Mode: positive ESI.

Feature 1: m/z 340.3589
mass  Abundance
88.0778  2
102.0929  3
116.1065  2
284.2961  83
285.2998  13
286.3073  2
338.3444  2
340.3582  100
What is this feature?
Ion C22H46NO+, likely [M+H]+ of C22H45NO; structure open. Class: Fatty Acyls. Estimated probability 0.96. RT 9.9 min.
Assigned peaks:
  340.3582: precursor
  284.2961: C18H38NO+ (loss of C4H8)
Structure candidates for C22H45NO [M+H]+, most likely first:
  N-butyloctadecanamide, CCCCCCCCCCCCCCCCCC(=O)NCCCC 0.23
  not listed 0.77

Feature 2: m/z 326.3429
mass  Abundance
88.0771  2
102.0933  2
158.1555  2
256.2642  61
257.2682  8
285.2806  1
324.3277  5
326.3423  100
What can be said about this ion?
Ion C21H44NO+, likely [M+H]+ of C21H43NO; structure open. Class: Fatty Acyls. Estimated probability 0.99. RT 9.5 min.
Assigned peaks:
  326.3423: precursor
  256.2642: C16H34NO+ (loss of C5H10)
Structure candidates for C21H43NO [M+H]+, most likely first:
  amylamine-C16:0, CCCCCCCCCCCCCCCC(=O)NCCCCC 0.16
  N-(3-methylbutyl)hexadecanamide, CCCCCCCCCCCCCCCC(=O)NCCC(C)C 0.10
  CCCCCCCCCCCCCCCC(=O)NCC(C)CC (in silico) 0.06
  not listed 0.68

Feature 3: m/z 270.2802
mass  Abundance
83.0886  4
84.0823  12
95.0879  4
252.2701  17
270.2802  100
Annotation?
Ion C17H36NO+, likely [M+H]+ of C17H35NO; structure open. Estimated probability 0.88. RT 9.5 min.
Assigned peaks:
  270.2802: precursor
  252.2701: C17H34N+ (loss of H2O)
  84.0823: C5H10N+

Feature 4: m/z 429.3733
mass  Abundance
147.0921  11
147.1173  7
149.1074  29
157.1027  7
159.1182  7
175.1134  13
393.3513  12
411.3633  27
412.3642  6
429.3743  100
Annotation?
Ion C29H49O2+, likely [M+H]+ of C29H48O2; structure open. Class: Steroids and steroid derivatives. Estimated probability 0.82. RT 9.9 min.
Assigned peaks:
  429.3743: precursor
  411.3633: C29H47O+ (loss of H2O)
  175.1134: C12H15O+
  159.1182: C12H15+
  157.1027: C12H13+
  147.1173: C11H15+
Structure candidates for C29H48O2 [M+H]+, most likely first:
  CCC(CCC(C)C1CCC2C3C(=O)C=C4CC(O)CCC4(C)C3CCC12C)C(C)C 0.30
  CCC(CCC(C)C1CCC2C3CC(O)=C4CC(=O)CCC4(C)C3CCC12C)C(C)C 0.09
  CCC(C=CC(C)C1CCC2C3CC=C4CC(O)CC(O)C4(C)C3CCC12C)C(C)C 0.08
  1alpha-Hydroxyvitamin D5, C=C1C(=CC=C2CCCC3(C)C2CCC3C(C)CCC(CC)C(C)C)CC(O)CC1O 0.07
  not listed 0.46

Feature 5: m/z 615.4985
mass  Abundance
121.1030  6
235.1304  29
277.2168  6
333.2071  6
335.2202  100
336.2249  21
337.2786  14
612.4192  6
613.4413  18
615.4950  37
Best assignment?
Composition C39H67O5+; not identified further. A better scan would help confirm this. RT 10.0 min.

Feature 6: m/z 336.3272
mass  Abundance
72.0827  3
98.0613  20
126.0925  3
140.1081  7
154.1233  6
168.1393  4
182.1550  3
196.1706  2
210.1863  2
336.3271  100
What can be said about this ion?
Tentatively the lipid FA 18:1 amide of pyrrolidine (C22H41NO, [M+H]+). Estimated probability 0.56. RT 9.5 min.
Assigned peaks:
  336.3271: precursor
  210.1863: C13H24NO+
  196.1706: C12H22NO+
  182.1550: C11H20NO+
  168.1393: C10H18NO+
  154.1233: C9H16NO+
  140.1081: C8H14NO+
  126.0925: C7H12NO+
  98.0613: C5H8NO+

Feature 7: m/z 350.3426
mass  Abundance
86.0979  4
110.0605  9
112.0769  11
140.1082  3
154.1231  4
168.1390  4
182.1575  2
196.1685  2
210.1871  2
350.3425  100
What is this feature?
Tentatively the lipid FA 18:1 amide of piperidine (C23H43NO, [M+H]+). Estimated probability 0.61. RT 9.8 min.
Assigned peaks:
  350.3425: precursor
  210.1871: C13H24NO+
  168.1390: C10H18NO+
  154.1231: C9H16NO+
  140.1082: C8H14NO+
  112.0769: C6H10NO+
  110.0605: C6H8NO+
  86.0979: C5H12N+

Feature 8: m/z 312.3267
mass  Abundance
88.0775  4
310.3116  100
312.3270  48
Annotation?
Composition C20H42NO+; not identified further. RT 9.4 min.

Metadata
Source given for the study: food metagenome
Instrument: maXis
Study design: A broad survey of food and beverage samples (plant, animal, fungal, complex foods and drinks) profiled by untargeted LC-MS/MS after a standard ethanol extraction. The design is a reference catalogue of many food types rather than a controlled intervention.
Material: Sesame_oil
Food category: food_source_plant
Extract: ethanol-water (9:1)
Method: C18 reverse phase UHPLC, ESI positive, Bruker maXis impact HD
Setting: liquid
Project: GFOP - Food - Beverage - Data set 1
Accession: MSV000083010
